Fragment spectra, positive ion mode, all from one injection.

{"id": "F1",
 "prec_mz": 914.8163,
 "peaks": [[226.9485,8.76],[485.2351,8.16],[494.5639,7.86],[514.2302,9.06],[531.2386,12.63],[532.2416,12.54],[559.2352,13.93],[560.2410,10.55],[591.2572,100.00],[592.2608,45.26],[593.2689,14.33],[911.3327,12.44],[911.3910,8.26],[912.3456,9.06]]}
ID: Tentative composition C58H108NO6+. This scan alone may not settle the call. Much of the strong signal is not assigned to this ion. It comes off at 11.7 min.

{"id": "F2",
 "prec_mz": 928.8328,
 "peaks": [[503.4854,14.22,"C34H63O2+"],[531.4931,50.98,"C32H67O5+"],[533.4974,10.38],[559.5034,28.25,"C37H67O3+"],[560.5082,12.46],[565.5186,20.46,"C36H69O4+"],[566.5530,11.74,"C36H72NO3+"],[593.5603,25.95,"C42H73O+"],[605.5701,100.00],[606.5745,38.94],[607.5593,17.65,"C39H75O4+"],[653.6127,25.44,"C41H81O5+"],[885.9753,13.50],[926.7023,11.21]]}
ID: Tentative composition C59H110NO6+. Class: Glycerolipids. It comes off at 12.4 min.

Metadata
Organism: Cyanobacteria
Acquired on: maXis
Preparation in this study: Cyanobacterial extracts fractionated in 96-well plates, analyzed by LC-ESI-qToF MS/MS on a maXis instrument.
Method: LC-ESI-qToF MS/MS, maXis
Data set: Cyanobacteria
Accession: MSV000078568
